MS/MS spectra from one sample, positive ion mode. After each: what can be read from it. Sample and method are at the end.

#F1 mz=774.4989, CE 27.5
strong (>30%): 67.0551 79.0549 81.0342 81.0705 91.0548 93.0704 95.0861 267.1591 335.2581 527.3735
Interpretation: Small ions: 95.0861 C7H11+, 93.0704 C7H9+, 91.0548 C7H7+. Often a marker: 91.0548 (benzyl or tropylium); isomers are possible. Formula: undetermined. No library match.

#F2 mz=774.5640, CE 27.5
strong (>30%): 184.0734 [C5H15NO4P+]
medium (5-30%): 60.0817 [C3H10N+] 86.0971 [C5H12N+] 125.0001 [C2H6O4P+]
weak (<5%): 756.5526
Interpretation: Likely formula C42H80NO9P ([M+H]+, ion C42H81NO9P+). Likely class: Glycerophospholipids. Confidence 0.88.

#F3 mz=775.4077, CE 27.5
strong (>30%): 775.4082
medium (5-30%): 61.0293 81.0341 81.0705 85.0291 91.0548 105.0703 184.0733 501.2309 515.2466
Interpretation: Small ions: 105.0703 C8H9+, 91.0548 C7H7+, 81.0341 C5H5O+. Often a marker: 91.0548 (benzyl or tropylium); isomers are possible. Formula: undetermined. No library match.

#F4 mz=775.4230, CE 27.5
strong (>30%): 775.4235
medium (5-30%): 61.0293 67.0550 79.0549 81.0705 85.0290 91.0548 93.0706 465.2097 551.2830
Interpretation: Small ions: 91.0548 C7H7+, 85.0290 C4H5O2+, 81.0705 C6H9+. Often a marker: 91.0548 (benzyl or tropylium); isomers are possible. Formula: undetermined. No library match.

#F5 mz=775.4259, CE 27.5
strong (>30%): 85.0291 [C4H5O2+] 95.0861 [C7H11+] 97.0291 [C5H5O2+] 99.0445 [C5H7O2+] 103.0395 [C4H7O3+] 105.0703 [C8H9+] 107.0860 [C8H11+] 119.0858 [C9H11+] 127.0391 [C6H7O3+] 133.1015 [C10H13+]
Interpretation: Tentative composition C42H63O13+. Confidence 0.87.

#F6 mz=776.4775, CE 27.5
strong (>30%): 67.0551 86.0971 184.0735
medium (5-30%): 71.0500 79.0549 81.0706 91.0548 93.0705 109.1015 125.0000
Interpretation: Small ions: 109.1015 C8H13+, 93.0705 C7H9+, 91.0548 C7H7+, 86.0971 C5H12N+. Often a marker: 91.0548 (benzyl or tropylium); isomers are possible. Formula: undetermined. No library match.

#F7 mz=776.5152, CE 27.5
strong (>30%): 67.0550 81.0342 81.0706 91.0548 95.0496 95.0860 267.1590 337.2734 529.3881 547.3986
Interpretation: Small ions: 95.0860 C7H11+, 95.0496 C6H7O+, 91.0548 C7H7+. Often a marker: 91.0548 (benzyl or tropylium); isomers are possible. Formula: undetermined. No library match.

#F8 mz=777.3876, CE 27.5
strong (>30%): 673.3418 [C31H54NaO14+]
medium (5-30%): 67.0551 [C5H7+] 109.1015 [C8H13+] 413.1782 [C18H30NaO9+] 501.2304 [C22H38NaO11+] 674.3447 777.3865 [C35H62NaO17+ precursor]
weak (<5%): 61.0293 [C2H5O2+] 85.0291 [C4H5O2+] 97.0289 [C5H5O2+]
Interpretation: Tentative composition C35H62NaO17+. Confidence 0.59.

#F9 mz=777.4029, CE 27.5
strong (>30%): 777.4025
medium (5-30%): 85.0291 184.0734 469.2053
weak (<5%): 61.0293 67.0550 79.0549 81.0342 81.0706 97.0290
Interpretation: Small ions: 97.0290 C5H5O2+, 85.0291 C4H5O2+. Formula: undetermined. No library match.

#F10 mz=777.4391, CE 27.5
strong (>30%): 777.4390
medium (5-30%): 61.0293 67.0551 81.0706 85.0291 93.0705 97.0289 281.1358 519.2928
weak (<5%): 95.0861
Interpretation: Small ions: 97.0289 C5H5O2+, 95.0861 C7H11+, 93.0705 C7H9+, 85.0291 C4H5O2+. Formula: undetermined. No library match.

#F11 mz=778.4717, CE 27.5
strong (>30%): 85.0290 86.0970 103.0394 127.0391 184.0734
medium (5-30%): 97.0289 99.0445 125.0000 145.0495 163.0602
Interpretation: Small ions: 163.0602 C6H11O5+, 145.0495 C6H9O4+, 127.0391 C6H7O3+, 103.0394 C4H7O3+, 99.0445 C5H7O2+, 97.0289 C5H5O2+, 86.0970 C5H12N+, 85.0290 C4H5O2+. Often a marker: 163.0602 (hexose oxonium); isomers are possible. Formula: undetermined. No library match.

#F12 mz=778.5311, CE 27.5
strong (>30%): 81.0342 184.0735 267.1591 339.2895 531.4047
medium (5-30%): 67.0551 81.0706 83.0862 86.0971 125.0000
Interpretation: Small ions: 83.0862 C6H11+. Formula: undetermined. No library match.

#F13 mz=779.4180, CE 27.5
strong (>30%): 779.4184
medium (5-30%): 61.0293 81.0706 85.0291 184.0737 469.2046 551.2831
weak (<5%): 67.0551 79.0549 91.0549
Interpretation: Small ions: 91.0549 C7H7+, 85.0291 C4H5O2+. Often a marker: 91.0549 (benzyl or tropylium); isomers are possible. Formula: undetermined. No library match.

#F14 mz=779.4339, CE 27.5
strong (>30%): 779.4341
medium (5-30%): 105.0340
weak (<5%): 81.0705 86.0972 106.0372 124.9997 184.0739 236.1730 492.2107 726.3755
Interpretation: Small ions: 81.0705 C6H9+. Formula: undetermined. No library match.

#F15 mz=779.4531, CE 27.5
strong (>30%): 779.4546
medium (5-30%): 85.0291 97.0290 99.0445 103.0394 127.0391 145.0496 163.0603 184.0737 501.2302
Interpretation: Small ions: 163.0603 C6H11O5+, 145.0496 C6H9O4+, 127.0391 C6H7O3+, 103.0394 C4H7O3+, 99.0445 C5H7O2+, 97.0290 C5H5O2+. Often a marker: 163.0603 (hexose oxonium); isomers are possible. Formula: undetermined. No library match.

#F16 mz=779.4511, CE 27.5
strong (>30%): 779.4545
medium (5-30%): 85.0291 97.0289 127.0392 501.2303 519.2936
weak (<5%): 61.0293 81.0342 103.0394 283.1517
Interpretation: Small ions: 127.0392 C6H7O3+, 103.0394 C4H7O3+, 97.0289 C5H5O2+, 85.0291 C4H5O2+. Formula: undetermined. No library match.

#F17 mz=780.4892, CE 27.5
strong (>30%): 85.0291 [C4H5O2+] 97.0289 [C5H5O2+] 99.0445 [C5H7O2+] 103.0394 [C4H7O3+] 127.0391 [C6H7O3+] 145.0496 [C6H9O4+] 163.0602 [C6H11O5+] 691.4023
medium (5-30%): 81.0342 [C5H5O+] 109.0288 [C6H5O2+]
Interpretation: Tentative composition C42H70NO12+. Confidence 0.63.

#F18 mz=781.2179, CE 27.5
strong (>30%): 83.0498 [C5H7O+] 111.0444 [C6H7O2+] 153.0546 [C8H9O3+] 347.0760 [C17H15O8+]
medium (5-30%): 55.0551 [C4H7+]
weak (<5%): 171.0652 [C8H11O4+] 287.0549
Interpretation: Tentative composition C35H41O20+. Confidence 0.78.

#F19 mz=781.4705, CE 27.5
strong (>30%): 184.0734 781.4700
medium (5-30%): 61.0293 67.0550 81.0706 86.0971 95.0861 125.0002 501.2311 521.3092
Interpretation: Small ions: 95.0861 C7H11+, 86.0971 C5H12N+. Formula: undetermined. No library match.

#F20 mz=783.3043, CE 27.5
strong (>30%): 621.2518 [C29H42NaO13+] 783.3040 [C35H52NaO18+ precursor]
medium (5-30%): 529.2407 [C27H38NaO9+] 603.2413 [C29H40NaO12+] 622.2543
weak (<5%): 249.1094 [C12H18NaO4+] 559.2526 [C28H40NaO10+] 575.2480
Interpretation: Tentative composition C35H52NaO18+. Confidence 0.81.

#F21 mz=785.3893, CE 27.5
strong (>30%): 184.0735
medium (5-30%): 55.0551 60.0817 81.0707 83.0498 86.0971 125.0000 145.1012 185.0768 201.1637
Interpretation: Small ions: 145.1012 C11H13+, 86.0971 C5H12N+, 83.0498 C5H7O+. Formula: undetermined. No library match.

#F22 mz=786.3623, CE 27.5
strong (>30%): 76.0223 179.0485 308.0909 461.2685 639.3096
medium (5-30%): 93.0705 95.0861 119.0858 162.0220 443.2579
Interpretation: Small ions: 119.0858 C9H11+, 95.0861 C7H11+, 93.0705 C7H9+. Formula: undetermined. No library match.

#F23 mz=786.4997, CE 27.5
strong (>30%): 67.0551 [C5H7+] 79.0549 [C6H7+] 81.0706 [C6H9+] 91.0548 [C7H7+] 93.0704 [C7H9+] 95.0861 [C7H11+] 109.1016 [C8H13+] 229.1435 [C12H21O4+] 335.2580 [C21H35O3+]
medium (5-30%): 489.3578 [C30H49O5+]
Interpretation: Tentative composition C41H72NO13+. Confidence 0.56.

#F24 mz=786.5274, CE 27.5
strong (>30%): 184.0735 [C5H15NO4P+]
medium (5-30%): 60.0817 [C3H10N+] 86.0971 [C5H12N+] 125.0001 [C2H6O4P+] 786.5280 [C42H77NO10P+ precursor]
weak (<5%): 71.0738 98.9847 104.1074
Interpretation: Probably PC 34:4;O2, C42H76NO10P, as [M+H]+. Confidence 0.80.

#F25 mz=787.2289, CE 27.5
strong (>30%): 317.0656 [C16H13O7+]
medium (5-30%): 71.0500 [C4H7O+] 85.0291 [C4H5O2+] 302.0422 [C15H10O7+•] 318.0691 479.1187 [C22H23O12+]
weak (<5%): 153.0183 [C7H5O4+] 274.0474 285.0398
Interpretation: [M+H]+ of C34H42O21; a weak lead is COc1cc(-c2oc3cc(OC4OC(COC5OC(C)C(O)C(O)C5O)C(O)C(O)C4O)cc(O)c3c(=O)c2OC2OC(CO)C(O)C(O)C2O)ccc1O or something close to it. Confidence 0.53.
Possible structures for C34H42O21 [M+H]+ (probability): COc1cc(-c2oc3cc(OC4OC(CO)C(O)C(O)C4O)cc(O)c3c(=O)c2OC2OC(COC3OC(C)C(O)C(O)C3O)C(O)C(O)C2O)ccc1O, p=12%; COc1cc(-c2oc3cc(OC4OC(CO)C(O)C(O)C4O)cc(O)c3c(=O)c2OC2OC(CO)C(O)C(O)C2OC2OC(C)C(O)C(O)C2O)ccc1O, p=6%; COc1cc(-c2oc3cc(OC4OC(COC5OC(C)C(O)C(O)C5O)C(O)C(O)C4O)cc(O)c3c(=O)c2OC2OC(CO)C(O)C(O)C2O)ccc1O, p=5%; COc1ccc(-c2oc3cc(OC4OC(CO)C(O)C(O)C4O)cc(O)c3c(=O)c2OC2OC(COC3OC(C)C(O)C(O)C3O)C(O)C(O)C2O)cc1O, p=5%; other, p=72%

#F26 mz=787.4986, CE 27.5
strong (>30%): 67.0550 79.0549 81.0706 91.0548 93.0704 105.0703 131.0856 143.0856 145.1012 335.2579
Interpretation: Small ions: 145.1012 C11H13+, 143.0856 C11H11+, 131.0856 C10H11+, 105.0703 C8H9+, 93.0704 C7H9+, 91.0548 C7H7+. Often a marker: 91.0548 (benzyl or tropylium); isomers are possible. Formula: undetermined. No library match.

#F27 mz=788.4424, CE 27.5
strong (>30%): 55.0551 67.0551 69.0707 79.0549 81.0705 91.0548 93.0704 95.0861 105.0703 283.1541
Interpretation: Small ions: 105.0703 C8H9+, 95.0861 C7H11+, 93.0704 C7H9+, 91.0548 C7H7+. Often a marker: 91.0548 (benzyl or tropylium); isomers are possible. Formula: undetermined. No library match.

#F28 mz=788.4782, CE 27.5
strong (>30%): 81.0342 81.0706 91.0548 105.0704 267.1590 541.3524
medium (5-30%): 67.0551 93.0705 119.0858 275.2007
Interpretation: Small ions: 119.0858 C9H11+, 105.0704 C8H9+, 93.0705 C7H9+, 91.0548 C7H7+. Often a marker: 91.0548 (benzyl or tropylium); isomers are possible. Formula: undetermined. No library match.

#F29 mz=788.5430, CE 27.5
strong (>30%): 184.0733 [C5H15NO4P+]
medium (5-30%): 60.0816 [C3H10N+] 86.0970 [C5H12N+] 125.0000 [C2H6O4P+]
weak (<5%): 71.0737 98.9847 770.5309 788.5422 [C42H79NO10P+ precursor]
Interpretation: Probably PS 36:2, C42H78NO10P, as [M+H]+. Confidence 0.84.

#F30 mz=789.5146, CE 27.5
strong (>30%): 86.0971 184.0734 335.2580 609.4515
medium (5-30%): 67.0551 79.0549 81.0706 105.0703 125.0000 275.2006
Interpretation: Mass differences fit C6H12O6 to 609.4515. Small ions: 105.0703 C8H9+, 86.0971 C5H12N+. Formula: undetermined. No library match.

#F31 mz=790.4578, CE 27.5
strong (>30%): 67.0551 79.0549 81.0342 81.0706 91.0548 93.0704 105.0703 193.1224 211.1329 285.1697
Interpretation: Small ions: 105.0703 C8H9+, 93.0704 C7H9+, 91.0548 C7H7+. Often a marker: 91.0548 (benzyl or tropylium); isomers are possible. Formula: undetermined. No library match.

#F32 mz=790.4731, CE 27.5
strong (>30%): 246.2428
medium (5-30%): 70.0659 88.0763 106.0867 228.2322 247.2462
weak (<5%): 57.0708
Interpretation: Small ions: 106.0867 C4H12NO2+, 88.0763 C4H10NO+. Formula: undetermined. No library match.

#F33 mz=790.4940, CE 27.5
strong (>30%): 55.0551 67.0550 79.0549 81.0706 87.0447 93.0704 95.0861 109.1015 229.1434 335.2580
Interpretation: Small ions: 109.1015 C8H13+, 95.0861 C7H11+, 93.0704 C7H9+, 87.0447 C4H7O2+. Formula: undetermined. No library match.

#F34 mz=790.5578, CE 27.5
strong (>30%): 86.0971 [C5H12N+] 184.0734 [C5H15NO4P+]
medium (5-30%): 60.0817 [C3H10N+] 125.0001 [C2H6O4P+]
weak (<5%): 71.0738 98.9846 104.1074
Interpretation: A weak lead: PC 34:2;O2, C42H80NO10P, [M+H]+. Confidence 0.64.

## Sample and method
Organism listed for the study: Schisandra chinensis
Acquired on: Q Exactive
Dataset: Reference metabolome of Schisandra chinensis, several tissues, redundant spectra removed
